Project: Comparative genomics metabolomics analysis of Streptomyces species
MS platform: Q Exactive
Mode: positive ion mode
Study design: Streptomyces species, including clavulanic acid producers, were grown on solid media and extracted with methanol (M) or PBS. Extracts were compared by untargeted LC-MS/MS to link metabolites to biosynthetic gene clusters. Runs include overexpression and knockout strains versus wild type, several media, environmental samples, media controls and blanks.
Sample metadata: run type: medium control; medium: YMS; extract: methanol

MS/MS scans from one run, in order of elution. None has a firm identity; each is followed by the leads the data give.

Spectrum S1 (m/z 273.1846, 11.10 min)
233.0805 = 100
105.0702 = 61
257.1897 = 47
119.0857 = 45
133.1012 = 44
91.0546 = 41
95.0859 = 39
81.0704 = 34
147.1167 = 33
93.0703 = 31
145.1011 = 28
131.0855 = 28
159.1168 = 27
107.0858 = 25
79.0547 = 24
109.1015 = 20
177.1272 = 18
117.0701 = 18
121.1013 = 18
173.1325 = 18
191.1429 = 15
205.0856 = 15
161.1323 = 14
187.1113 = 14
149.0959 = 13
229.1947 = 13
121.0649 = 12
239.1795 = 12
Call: Ion formula C18H25O2+; adduct and structure open.
Fragment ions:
- m/z 79.0547 C6H7+
- m/z 81.0704 C6H9+
- m/z 91.0546 C7H7+
- m/z 93.0703 C7H9+
- m/z 95.0859 C7H11+
- m/z 105.0702 C8H9+
- m/z 107.0858 C8H11+
- m/z 109.1015 C8H13+
- m/z 117.0701 C9H9+
- m/z 119.0857 C9H11+
- m/z 121.0649 C8H9O+
- m/z 121.1013 C9H13+
- m/z 131.0855 C10H11+
- m/z 133.1012 C10H13+
- m/z 145.1011 C11H13+
- m/z 147.1167 C11H15+
- m/z 149.0959 C10H13O+
- m/z 159.1168 C12H15+
- m/z 161.1323 C12H17+
- m/z 173.1325 C13H17+
- m/z 177.1272 C12H17O+ loss of C6H8O
- m/z 187.1113 C13H15O+ loss of C5H10O
- m/z 191.1429 C13H19O+ loss of C5H6O
- m/z 229.1947 C17H25+ loss of CO2

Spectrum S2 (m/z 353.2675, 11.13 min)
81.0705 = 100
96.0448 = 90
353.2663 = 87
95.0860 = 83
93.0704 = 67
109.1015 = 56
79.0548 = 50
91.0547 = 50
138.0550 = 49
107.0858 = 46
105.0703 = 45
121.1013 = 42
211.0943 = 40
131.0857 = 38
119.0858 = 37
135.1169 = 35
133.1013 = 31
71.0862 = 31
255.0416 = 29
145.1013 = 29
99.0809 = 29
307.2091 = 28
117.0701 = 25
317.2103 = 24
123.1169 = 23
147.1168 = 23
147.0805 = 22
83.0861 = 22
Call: Small ions: 147.1168 C11H15+, 145.1013 C11H13+, 138.0550 C7H8NO2+, 135.1169 C10H15+, 133.1013 C10H13+, 131.0857 C10H11+, 123.1169 C9H15+, 121.1013 C9H13+, 119.0858 C9H11+, 117.0701 C9H9+, 109.1015 C8H13+, 107.0858 C8H11+, 105.0703 C8H9+, 99.0809 C6H11O+, 96.0448 C5H6NO+, 95.0860 C7H11+, 93.0704 C7H9+, 91.0547 C7H7+, 83.0861 C6H11+.

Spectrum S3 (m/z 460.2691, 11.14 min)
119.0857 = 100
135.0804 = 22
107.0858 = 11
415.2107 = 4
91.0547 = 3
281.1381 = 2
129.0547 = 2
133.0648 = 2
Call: Ion formula probably C26H38NO6+. This scan alone may not settle the call.
Fragment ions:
- m/z 107.0858 C8H11+
- m/z 119.0857 C9H11+
- m/z 135.0804 C9H11O+

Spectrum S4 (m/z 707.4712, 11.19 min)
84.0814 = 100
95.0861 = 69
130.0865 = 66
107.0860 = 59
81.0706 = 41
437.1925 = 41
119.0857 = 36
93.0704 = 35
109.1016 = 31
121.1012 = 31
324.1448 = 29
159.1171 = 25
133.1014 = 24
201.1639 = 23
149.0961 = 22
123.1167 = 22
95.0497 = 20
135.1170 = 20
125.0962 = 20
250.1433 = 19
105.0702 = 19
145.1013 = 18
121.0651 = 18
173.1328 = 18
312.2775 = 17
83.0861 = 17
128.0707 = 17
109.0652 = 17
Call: Small ions: 173.1328 C13H17+, 159.1171 C12H15+, 149.0961 C10H13O+, 145.1013 C11H13+, 135.1170 C10H15+, 133.1014 C10H13+, 130.0865 C6H12NO2+, 128.0707 C6H10NO2+, 125.0962 C8H13O+, 123.1167 C9H15+, 121.1012 C9H13+, 121.0651 C8H9O+, 119.0857 C9H11+, 109.1016 C8H13+, 109.0652 C7H9O+, 107.0860 C8H11+, 105.0702 C8H9+, 95.0861 C7H11+, 95.0497 C6H7O+, 93.0704 C7H9+, 83.0861 C6H11+.

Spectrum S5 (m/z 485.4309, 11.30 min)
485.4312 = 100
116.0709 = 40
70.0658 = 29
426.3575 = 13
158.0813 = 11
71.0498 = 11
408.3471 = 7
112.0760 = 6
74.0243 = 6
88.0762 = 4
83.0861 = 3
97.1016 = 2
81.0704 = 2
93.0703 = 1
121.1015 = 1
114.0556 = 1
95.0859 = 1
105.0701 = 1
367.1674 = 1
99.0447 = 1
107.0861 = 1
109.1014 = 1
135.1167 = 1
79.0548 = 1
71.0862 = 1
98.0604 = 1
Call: Losses from the precursor: C3H9N to 426.3575. Small ions: 158.0813 C7H12NO3+, 116.0709 C5H10NO2+, 112.0760 C6H10NO+, 97.1016 C7H13+, 88.0762 C4H10NO+.

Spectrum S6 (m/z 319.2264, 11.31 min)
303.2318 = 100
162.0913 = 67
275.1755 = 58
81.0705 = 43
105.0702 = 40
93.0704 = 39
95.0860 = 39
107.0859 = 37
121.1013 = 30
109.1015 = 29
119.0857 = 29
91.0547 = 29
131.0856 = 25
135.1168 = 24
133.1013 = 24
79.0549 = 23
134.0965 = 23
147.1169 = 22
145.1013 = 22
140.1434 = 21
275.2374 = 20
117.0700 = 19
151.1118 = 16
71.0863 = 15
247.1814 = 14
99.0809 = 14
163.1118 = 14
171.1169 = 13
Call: Likely formula C20H30O3 ([M+H]+, ion C20H31O3+).
Fragment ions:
- m/z 71.0863 C5H11+
- m/z 79.0549 C6H7+
- m/z 81.0705 C6H9+
- m/z 91.0547 C7H7+
- m/z 93.0704 C7H9+
- m/z 95.0860 C7H11+
- m/z 99.0809 C6H11O+
- m/z 105.0702 C8H9+
- m/z 107.0859 C8H11+
- m/z 109.1015 C8H13+
- m/z 117.0700 C9H9+
- m/z 119.0857 C9H11+
- m/z 121.1013 C9H13+
- m/z 131.0856 C10H11+
- m/z 133.1013 C10H13+
- m/z 135.1168 C10H15+
- m/z 145.1013 C11H13+
- m/z 147.1169 C11H15+
- m/z 151.1118 C10H15O+
- m/z 163.1118 C11H15O+
- m/z 171.1169 C13H15+
- m/z 275.2374 C19H31O+ loss of CO2

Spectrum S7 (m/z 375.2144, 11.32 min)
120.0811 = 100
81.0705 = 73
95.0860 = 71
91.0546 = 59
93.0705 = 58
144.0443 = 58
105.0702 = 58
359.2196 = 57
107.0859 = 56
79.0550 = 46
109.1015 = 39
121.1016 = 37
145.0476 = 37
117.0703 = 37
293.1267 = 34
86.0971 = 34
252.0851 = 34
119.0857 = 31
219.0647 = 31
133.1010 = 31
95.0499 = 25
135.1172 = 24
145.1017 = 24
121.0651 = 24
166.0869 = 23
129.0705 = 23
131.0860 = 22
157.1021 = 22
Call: Small ions: 166.0869 C9H12NO2+, 145.1017 C11H13+, 144.0443 C9H6NO+, 135.1172 C10H15+, 133.1010 C10H13+, 131.0860 C10H11+, 129.0705 C10H9+, 121.1016 C9H13+, 121.0651 C8H9O+, 120.0811 C8H10N+, 119.0857 C9H11+, 117.0703 C9H9+, 109.1015 C8H13+, 107.0859 C8H11+, 105.0702 C8H9+, 95.0860 C7H11+, 93.0705 C7H9+, 91.0546 C7H7+.

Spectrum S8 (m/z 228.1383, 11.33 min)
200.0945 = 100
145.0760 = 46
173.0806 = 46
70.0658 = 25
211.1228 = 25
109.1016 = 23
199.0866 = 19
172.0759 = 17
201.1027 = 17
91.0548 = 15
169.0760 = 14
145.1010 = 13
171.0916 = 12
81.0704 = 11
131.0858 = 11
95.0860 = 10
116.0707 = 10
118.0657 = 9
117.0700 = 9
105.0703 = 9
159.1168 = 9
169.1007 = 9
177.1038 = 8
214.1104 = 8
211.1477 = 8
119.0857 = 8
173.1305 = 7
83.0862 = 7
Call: Ion formula probably C15H18NO+. This ion alone may not settle the call. Some main peaks are unassigned, so the spectrum may be mixed.

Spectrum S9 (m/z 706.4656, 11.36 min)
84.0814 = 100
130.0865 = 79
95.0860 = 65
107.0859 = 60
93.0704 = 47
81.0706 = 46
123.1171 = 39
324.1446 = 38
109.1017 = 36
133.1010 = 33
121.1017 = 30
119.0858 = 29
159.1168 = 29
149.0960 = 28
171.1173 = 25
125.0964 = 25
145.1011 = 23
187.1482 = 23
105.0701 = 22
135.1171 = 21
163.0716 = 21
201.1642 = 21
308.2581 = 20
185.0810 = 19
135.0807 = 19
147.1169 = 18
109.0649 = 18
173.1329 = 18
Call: Small ions: 173.1329 C13H17+, 171.1173 C13H15+, 159.1168 C12H15+, 149.0960 C10H13O+, 147.1169 C11H15+, 145.1011 C11H13+, 135.1171 C10H15+, 135.0807 C9H11O+, 133.1010 C10H13+, 130.0865 C6H12NO2+, 125.0964 C8H13O+, 123.1171 C9H15+, 121.1017 C9H13+, 119.0858 C9H11+, 109.1017 C8H13+, 109.0649 C7H9O+, 107.0859 C8H11+, 105.0701 C8H9+, 95.0860 C7H11+, 93.0704 C7H9+.

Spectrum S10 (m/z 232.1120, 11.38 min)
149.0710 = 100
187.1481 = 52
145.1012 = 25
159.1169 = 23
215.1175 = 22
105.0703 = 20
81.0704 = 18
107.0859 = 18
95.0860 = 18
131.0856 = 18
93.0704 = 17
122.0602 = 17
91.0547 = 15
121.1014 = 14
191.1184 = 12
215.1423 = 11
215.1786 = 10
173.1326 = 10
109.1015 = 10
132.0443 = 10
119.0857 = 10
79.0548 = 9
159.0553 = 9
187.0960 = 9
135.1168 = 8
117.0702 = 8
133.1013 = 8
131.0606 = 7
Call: Small ions: 121.1014 C9H13+, 109.1015 C8H13+, 107.0859 C8H11+, 105.0703 C8H9+, 95.0860 C7H11+, 93.0704 C7H9+, 91.0547 C7H7+, 81.0704 C6H9+.

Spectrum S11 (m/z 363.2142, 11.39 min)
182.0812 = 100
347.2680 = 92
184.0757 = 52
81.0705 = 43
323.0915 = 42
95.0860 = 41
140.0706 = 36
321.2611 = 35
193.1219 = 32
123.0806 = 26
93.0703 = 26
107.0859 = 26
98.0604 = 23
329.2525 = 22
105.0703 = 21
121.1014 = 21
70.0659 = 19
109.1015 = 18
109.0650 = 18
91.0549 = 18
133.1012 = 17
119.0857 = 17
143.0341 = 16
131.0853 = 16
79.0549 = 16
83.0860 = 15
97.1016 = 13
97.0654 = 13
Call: Small ions: 143.0341 C6H7O4+, 140.0706 C7H10NO2+, 133.1012 C10H13+, 131.0853 C10H11+, 123.0806 C8H11O+, 121.1014 C9H13+, 119.0857 C9H11+, 109.1015 C8H13+, 109.0650 C7H9O+, 107.0859 C8H11+, 105.0703 C8H9+, 98.0604 C5H8NO+, 97.1016 C7H13+, 97.0654 C6H9O+, 95.0860 C7H11+, 93.0703 C7H9+, 83.0860 C6H11+.

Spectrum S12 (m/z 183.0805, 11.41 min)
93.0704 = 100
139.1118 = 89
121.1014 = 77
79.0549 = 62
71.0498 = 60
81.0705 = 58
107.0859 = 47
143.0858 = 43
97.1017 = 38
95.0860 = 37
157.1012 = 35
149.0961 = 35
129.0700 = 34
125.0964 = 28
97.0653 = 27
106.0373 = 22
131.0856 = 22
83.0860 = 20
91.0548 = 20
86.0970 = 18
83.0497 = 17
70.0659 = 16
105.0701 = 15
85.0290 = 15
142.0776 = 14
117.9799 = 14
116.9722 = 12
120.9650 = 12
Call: Small ions: 143.0858 C11H11+, 129.0700 C10H9+, 121.1014 C9H13+, 107.0859 C8H11+, 105.0701 C8H9+, 93.0704 C7H9+, 91.0548 C7H7+, 86.0970 C5H12N+, 83.0497 C5H7O+, 81.0705 C6H9+.

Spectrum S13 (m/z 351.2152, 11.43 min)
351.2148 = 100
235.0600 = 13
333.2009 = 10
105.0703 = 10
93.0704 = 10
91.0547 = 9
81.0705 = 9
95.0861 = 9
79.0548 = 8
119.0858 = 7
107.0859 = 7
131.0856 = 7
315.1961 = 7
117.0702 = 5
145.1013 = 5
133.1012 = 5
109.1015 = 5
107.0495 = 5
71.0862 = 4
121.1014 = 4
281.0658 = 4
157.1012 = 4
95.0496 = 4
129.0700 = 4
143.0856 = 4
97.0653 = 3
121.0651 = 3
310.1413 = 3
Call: Small ions: 157.1012 C12H13+, 145.1013 C11H13+, 143.0856 C11H11+, 133.1012 C10H13+, 131.0856 C10H11+, 129.0700 C10H9+, 121.1014 C9H13+, 121.0651 C8H9O+, 119.0858 C9H11+, 117.0702 C9H9+, 109.1015 C8H13+, 107.0859 C8H11+, 107.0495 C7H7O+, 105.0703 C8H9+, 97.0653 C6H9O+, 95.0861 C7H11+, 95.0496 C6H7O+, 93.0704 C7H9+, 91.0547 C7H7+, 81.0705 C6H9+, 79.0548 C6H7+.

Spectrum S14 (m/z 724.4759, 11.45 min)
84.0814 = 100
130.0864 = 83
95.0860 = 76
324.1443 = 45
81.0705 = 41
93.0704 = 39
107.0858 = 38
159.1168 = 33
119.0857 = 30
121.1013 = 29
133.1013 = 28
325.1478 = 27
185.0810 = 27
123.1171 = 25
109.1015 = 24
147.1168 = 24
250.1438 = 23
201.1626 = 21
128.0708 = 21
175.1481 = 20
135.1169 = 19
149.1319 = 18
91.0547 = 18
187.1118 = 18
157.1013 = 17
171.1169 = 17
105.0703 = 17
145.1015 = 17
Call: Small ions: 171.1169 C13H15+, 159.1168 C12H15+, 157.1013 C12H13+, 147.1168 C11H15+, 145.1015 C11H13+, 135.1169 C10H15+, 133.1013 C10H13+, 130.0864 C6H12NO2+, 128.0708 C6H10NO2+, 123.1171 C9H15+, 121.1013 C9H13+, 119.0857 C9H11+, 109.1015 C8H13+, 107.0858 C8H11+, 105.0703 C8H9+, 95.0860 C7H11+, 93.0704 C7H9+, 91.0547 C7H7+, 84.0814 C5H10N+, 81.0705 C6H9+.

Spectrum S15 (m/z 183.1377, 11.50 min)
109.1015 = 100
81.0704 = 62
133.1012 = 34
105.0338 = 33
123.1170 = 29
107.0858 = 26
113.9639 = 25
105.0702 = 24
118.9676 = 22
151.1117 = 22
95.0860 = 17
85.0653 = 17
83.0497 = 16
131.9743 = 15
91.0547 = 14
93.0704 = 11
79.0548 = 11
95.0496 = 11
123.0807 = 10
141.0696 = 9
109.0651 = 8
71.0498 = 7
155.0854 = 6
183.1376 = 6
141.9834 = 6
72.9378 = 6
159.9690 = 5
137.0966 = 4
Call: Likely formula C11H18O2 ([M+H]+, ion C11H19O2+).
Fragment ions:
- m/z 71.0498 C4H7O+
- m/z 79.0548 C6H7+
- m/z 81.0704 C6H9+
- m/z 83.0497 C5H7O+
- m/z 85.0653 C5H9O+ loss of C6H10O
- m/z 91.0547 C7H7+ loss of C4H12O2
- m/z 93.0704 C7H9+ loss of C4H10O2
- m/z 95.0496 C6H7O+ loss of C5H12O
- m/z 95.0860 C7H11+ loss of C4H8O2
- m/z 105.0702 C8H9+ loss of C3H10O2
- m/z 107.0858 C8H11+ loss of C3H8O2
- m/z 109.0651 C7H9O+ loss of C4H10O
- m/z 109.1015 C8H13+ loss of C3H6O2
- m/z 123.0807 C8H11O+ loss of C3H8O
- m/z 123.1170 C9H15+ loss of C2H4O2
- m/z 133.1012 C10H13+ loss of CH6O2
- m/z 151.1117 C10H15O+ loss of CH4O
- m/z 183.1376 precursor

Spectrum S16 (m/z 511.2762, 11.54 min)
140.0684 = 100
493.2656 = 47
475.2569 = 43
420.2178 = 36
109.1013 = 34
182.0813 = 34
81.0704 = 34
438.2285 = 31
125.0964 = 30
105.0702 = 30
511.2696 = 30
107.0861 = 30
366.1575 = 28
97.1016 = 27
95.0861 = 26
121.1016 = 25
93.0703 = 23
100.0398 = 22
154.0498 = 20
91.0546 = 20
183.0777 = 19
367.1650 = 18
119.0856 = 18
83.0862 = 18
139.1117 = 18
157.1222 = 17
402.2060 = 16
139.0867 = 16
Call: Likely formula C24H38N4O8 ([M+H]+, ion C24H39N4O8+). This scan alone may not settle the call.
Fragment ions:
- m/z 81.0704 C6H9+
- m/z 83.0862 C6H11+
- m/z 91.0546 C7H7+
- m/z 93.0703 C7H9+
- m/z 95.0861 C7H11+
- m/z 97.1016 C7H13+
- m/z 100.0398 C4H6NO2+
- m/z 105.0702 C8H9+
- m/z 107.0861 C8H11+
- m/z 109.1013 C8H13+
- m/z 119.0856 C9H11+
- m/z 121.1016 C9H13+
- m/z 125.0964 C8H13O+
- m/z 139.0867 C7H11N2O+
- m/z 139.1117 C9H15O+
- m/z 154.0498 C7H8NO3+
- m/z 157.1222 C9H17O2+
- m/z 182.0813 C9H12NO3+
- m/z 366.1575 C21H22N2O4+•
- m/z 367.1650 C21H23N2O4+
- m/z 475.2569 C24H35N4O6+ loss of 2 H2O
- m/z 493.2656 C24H37N4O7+ loss of H2O

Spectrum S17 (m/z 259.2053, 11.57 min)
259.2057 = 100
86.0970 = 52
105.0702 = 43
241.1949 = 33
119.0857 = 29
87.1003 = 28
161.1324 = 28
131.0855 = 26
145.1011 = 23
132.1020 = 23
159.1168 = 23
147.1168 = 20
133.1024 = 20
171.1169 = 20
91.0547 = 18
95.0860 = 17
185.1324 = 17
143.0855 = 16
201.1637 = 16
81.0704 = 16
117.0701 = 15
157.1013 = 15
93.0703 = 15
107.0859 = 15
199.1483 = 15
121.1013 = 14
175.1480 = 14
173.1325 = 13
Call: Losses from the precursor: H2O to 241.1949. Small ions: 173.1325 C13H17+, 171.1169 C13H15+, 161.1324 C12H17+, 159.1168 C12H15+, 157.1013 C12H13+, 147.1168 C11H15+, 145.1011 C11H13+, 143.0855 C11H11+, 131.0855 C10H11+, 121.1013 C9H13+, 119.0857 C9H11+, 117.0701 C9H9+, 107.0859 C8H11+, 105.0702 C8H9+, 95.0860 C7H11+, 93.0703 C7H9+, 91.0547 C7H7+, 81.0704 C6H9+.

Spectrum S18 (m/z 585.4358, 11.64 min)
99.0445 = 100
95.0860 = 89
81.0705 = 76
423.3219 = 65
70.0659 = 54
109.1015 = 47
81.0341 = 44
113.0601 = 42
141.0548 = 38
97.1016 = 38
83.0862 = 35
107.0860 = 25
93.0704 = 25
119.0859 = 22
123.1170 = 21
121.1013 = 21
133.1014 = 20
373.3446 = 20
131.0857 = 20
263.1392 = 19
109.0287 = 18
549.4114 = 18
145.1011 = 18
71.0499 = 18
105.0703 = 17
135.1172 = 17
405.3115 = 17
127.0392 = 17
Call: Small ions: 145.1011 C11H13+, 141.0548 C7H9O3+, 135.1172 C10H15+, 133.1014 C10H13+, 131.0857 C10H11+, 127.0392 C6H7O3+, 123.1170 C9H15+, 121.1013 C9H13+, 119.0859 C9H11+, 113.0601 C6H9O2+, 109.1015 C8H13+, 109.0287 C6H5O2+, 107.0860 C8H11+, 105.0703 C8H9+, 99.0445 C5H7O2+, 97.1016 C7H13+, 95.0860 C7H11+, 93.0704 C7H9+, 81.0705 C6H9+, 81.0341 C5H5O+.

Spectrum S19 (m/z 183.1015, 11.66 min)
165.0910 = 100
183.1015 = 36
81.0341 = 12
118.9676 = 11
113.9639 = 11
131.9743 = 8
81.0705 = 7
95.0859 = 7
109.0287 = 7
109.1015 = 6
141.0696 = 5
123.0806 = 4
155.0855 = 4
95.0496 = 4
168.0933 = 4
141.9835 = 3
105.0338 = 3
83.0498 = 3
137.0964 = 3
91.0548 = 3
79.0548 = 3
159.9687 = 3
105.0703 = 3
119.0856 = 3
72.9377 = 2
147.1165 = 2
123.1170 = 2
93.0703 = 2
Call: Likely formula C10H14O3 ([M+H]+, ion C10H15O3+).
Fragment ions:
- m/z 81.0341 C5H5O+
- m/z 81.0705 C6H9+
- m/z 95.0859 C7H11+ loss of C3H4O3
- m/z 109.0287 C6H5O2+ loss of C4H10O
- m/z 109.1015 C8H13+ loss of C2H2O3
- m/z 123.0806 C8H11O+ loss of C2H4O2
- m/z 165.0910 C10H13O2+ loss of H2O
- m/z 183.1015 precursor
